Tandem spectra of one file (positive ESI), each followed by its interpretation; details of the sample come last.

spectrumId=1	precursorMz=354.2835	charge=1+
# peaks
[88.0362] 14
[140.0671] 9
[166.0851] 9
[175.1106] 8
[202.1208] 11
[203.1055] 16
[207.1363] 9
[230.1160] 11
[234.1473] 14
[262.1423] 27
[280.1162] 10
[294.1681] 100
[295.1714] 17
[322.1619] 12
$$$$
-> Composition C17H40NO6+; not identified further. A better scan would help confirm this. Some main peaks are unassigned, so the spectrum may be mixed. Eluted at 302 s.

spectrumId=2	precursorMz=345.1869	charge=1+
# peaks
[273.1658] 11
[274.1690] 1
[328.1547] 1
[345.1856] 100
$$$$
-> Best ion formula, uncertain: C15H30NaO7+. (p = 0.80). Eluted at 303 s.
Fragment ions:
- 273.1658 C12H26NaO5+ loss of C3H4O2
- 345.1856 C15H30NaO7+ (precursor)

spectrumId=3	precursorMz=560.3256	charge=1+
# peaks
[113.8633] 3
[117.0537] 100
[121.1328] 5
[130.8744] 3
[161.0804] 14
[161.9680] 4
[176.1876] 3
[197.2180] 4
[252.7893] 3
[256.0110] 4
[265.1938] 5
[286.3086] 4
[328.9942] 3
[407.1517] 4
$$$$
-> Likely formula C24H46O13 ([M+NH4]+, ion C24H50NO13+). A better scan would help confirm this. (p = 0.92). Eluted at 306 s.
Structure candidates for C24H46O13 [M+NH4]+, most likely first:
- CCOC(=O)CCOCCOCCOCCOCCOCCOCCOCCOCCOCC(=O)OC 9%
- COC(=O)CCCOCCOCCOCCOCCOCCOCCOCCOCCOCC(=O)OC (in silico) 4%
- COC(=O)COCCOCCOCCOCCOCCOCCOCCOCCOCCOCC(C)=O (in silico) 3%
- none of these 84%
Fragment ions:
- 117.0537 C5H9O3+
- 161.0804 C7H13O4+
- 265.1938 C20H25+

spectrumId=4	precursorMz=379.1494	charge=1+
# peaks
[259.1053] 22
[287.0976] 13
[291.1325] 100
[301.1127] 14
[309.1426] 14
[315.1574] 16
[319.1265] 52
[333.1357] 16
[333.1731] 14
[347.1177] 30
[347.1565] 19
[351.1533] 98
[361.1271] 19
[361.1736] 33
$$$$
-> Best ion formula, uncertain: C18H23N2O7+. (p = 0.82). Eluted at 311 s.
Fragment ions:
- 259.1053 C14H15N2O3+
- 287.0976 C12H17NO7+•
- 291.1325 C15H19N2O4+ loss of C3H4O3
- 301.1127 C13H19NO7+•
- 309.1426 C15H21N2O5+ loss of C3H2O2
- 319.1265 C16H19N2O5+ loss of C2H4O2
- 351.1533 C17H23N2O6+ loss of CO

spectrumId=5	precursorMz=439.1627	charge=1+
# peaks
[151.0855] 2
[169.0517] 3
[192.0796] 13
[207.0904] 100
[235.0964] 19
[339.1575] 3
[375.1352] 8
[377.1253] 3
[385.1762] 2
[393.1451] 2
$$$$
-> [M+H]+ of C22H23ClN6O2; a weak lead is CC(O)CCc1nc(Cl)c(CO)n1Cc1ccc(-c2ccccc2-c2nn[nH]n2)cc1 or something close to it. (p = 0.52). Eluted at 315 s.
Structure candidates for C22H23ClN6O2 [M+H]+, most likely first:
- CC(O)CCc1nc(Cl)c(CO)n1Cc1ccc(-c2ccccc2-c2nn[nH]n2)cc1 41%
- CCCC(O)c1nc(Cl)c(CO)n1Cc1ccc(-c2ccccc2-c2nn[nH]n2)cc1 6%
- none of these 53%
Fragment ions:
- 192.0796 C14H10N+
- 207.0904 C14H11N2+
- 235.0964 C14H11N4+

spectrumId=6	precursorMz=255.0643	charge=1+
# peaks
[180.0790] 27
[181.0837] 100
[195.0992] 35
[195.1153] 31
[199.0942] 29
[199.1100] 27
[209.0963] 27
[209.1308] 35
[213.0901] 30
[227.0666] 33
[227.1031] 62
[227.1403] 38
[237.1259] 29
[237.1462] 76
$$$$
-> Likely calcium adduct ion: CaC9H15N2O4+. (p = 0.50). Eluted at 316 s.

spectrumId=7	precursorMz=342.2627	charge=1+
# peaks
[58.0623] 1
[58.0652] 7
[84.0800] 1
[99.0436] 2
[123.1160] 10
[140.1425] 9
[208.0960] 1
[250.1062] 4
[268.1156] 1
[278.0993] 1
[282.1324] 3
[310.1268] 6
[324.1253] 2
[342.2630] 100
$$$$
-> Best ion formula, uncertain: C19H36NO4+. (p = 0.87). Eluted at 324 s.
Fragment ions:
- 58.0652 C3H8N+
- 84.0800 C5H10N+
- 99.0436 C5H7O2+
- 123.1160 C9H15+
- 140.1425 C9H18N+
- 342.2630 C19H36NO4+ (precursor)

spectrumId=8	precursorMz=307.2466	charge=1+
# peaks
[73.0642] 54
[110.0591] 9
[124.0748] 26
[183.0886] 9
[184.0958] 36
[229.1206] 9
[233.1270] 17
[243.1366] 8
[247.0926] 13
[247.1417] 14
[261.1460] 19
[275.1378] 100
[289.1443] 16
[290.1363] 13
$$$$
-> Best ion formula, uncertain: C16H35O5+. The call may need more than this one scan. Eluted at 326 s.

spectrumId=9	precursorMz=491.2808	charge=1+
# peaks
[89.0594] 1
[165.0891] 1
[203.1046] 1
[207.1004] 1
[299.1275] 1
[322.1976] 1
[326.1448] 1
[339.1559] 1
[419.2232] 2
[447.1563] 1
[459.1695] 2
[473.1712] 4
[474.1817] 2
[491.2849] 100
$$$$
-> By mass alone: 89.0594 C4H9O2+. Often a marker: 89.0594 (polyethylene glycol unit); isomers are possible. No formula scored well. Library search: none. Eluted at 326 s.

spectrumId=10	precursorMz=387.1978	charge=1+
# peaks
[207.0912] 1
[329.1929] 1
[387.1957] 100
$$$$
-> Likely formula C17H32O8 ([M+Na]+, ion C17H32NaO8+). This ion alone may not settle the call. (p = 0.88). Eluted at 328 s.
Fragment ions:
- 329.1929 C17H29O6+ loss of H3NaO2
- 387.1957 C17H32NaO8+ (precursor)

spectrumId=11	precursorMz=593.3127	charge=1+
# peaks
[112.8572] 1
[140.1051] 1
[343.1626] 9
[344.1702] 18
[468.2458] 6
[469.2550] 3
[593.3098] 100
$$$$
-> Composition C26H50NaO13+; not identified further. This ion alone may not settle the call. Eluted at 333 s.

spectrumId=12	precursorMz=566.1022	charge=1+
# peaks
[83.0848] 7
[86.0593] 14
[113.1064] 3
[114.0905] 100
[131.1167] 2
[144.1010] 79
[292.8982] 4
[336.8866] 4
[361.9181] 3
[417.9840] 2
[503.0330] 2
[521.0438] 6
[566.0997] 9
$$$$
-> By mass alone: 144.1010 C7H14NO2+, 114.0905 C6H12NO+, 86.0593 C4H8NO+, 83.0848 C6H11+. No formula scored well. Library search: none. Eluted at 338 s.

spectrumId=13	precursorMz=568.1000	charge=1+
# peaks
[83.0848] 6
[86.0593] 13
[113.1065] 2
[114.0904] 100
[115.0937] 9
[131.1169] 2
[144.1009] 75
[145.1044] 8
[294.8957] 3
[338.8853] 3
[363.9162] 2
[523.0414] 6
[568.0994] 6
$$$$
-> By mass alone: 144.1009 C7H14NO2+, 114.0904 C6H12NO+, 86.0593 C4H8NO+, 83.0848 C6H11+. Formula candidates: C15H27N3O18P+ (score 0.12, explains 83%). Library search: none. Eluted at 338 s.

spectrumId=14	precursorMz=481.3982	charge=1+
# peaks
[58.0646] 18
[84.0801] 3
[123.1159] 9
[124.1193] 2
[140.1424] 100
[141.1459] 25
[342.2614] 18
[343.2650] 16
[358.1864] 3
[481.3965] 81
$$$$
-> Likely formula C28H52N2O4 ([M+H]+, ion C28H53N2O4+). (p = 0.99). Eluted at 342 s.
Structure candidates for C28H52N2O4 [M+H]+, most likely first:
- Bis(2,2,6,6-tetramethyl-4-piperidyl)sebacate, CC1(C)CC(OC(=O)CCCCCCCCC(=O)OC2CC(C)(C)NC(C)(C)C2)CC(C)(C)N1 30%
- CCCCCCCC(C(=O)OC1CC(C)(C)NC(C)(C)C1)C(=O)OC1CC(C)(C)NC(C)(C)C1 4%
- none of these 66%
Fragment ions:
- 58.0646 C3H8N+
- 123.1159 C9H15+
- 140.1424 C9H18N+
- 342.2614 C19H36NO4+
- 481.3965 C28H53N2O4+ (precursor)

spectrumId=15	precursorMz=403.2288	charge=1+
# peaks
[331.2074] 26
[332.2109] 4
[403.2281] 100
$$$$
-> Likely formula C18H36O8 ([M+Na]+, ion C18H36NaO8+). (p = 0.85). Eluted at 348 s.
Structure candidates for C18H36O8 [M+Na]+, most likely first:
- CC(O)COC(C)COC(C)COC(C)COC(C)COCCC(=O)O 30%
- CCC(C)COCCOCCOCCOCCOCCOCCC(=O)O 12%
- CC(O)COC(C)COC(C)COC(C)COC(C)COC(C)C(=O)O (in silico) 3%
- none of these 55%
Fragment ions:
- 331.2074 C15H32NaO6+ loss of C3H4O2
- 403.2281 C18H36NaO8+ (precursor)

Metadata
Source given for the study: environmental samples
Mass spectrometer: LTQ Orbitrap Elite
Sample: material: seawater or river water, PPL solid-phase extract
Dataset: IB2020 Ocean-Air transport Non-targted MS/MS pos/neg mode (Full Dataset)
